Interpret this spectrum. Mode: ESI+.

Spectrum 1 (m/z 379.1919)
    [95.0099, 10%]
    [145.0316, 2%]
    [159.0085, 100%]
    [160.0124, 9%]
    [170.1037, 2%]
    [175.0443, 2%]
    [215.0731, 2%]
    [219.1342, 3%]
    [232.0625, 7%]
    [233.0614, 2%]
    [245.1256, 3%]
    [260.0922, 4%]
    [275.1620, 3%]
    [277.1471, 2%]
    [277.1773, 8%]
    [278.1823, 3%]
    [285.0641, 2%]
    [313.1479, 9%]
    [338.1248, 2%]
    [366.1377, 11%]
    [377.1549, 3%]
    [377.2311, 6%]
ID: Best ion formula, uncertain: C19H32NaO4S+. (p = 0.60). RT 4.7 min.
Fragment ions: 313.1479 C16H25O4S+ (loss of C3H7Na); 277.1773 C15H26NaO3+ (loss of C4H6OS); 95.0099 C3H4NaO2+

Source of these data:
Source: Citrus sinensis
Acquired on: maXis 4G
Preparation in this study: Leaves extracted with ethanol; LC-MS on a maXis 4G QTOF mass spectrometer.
Method: maXis 4G LC-MS
Material: leaf
Extract: ethanol
Project: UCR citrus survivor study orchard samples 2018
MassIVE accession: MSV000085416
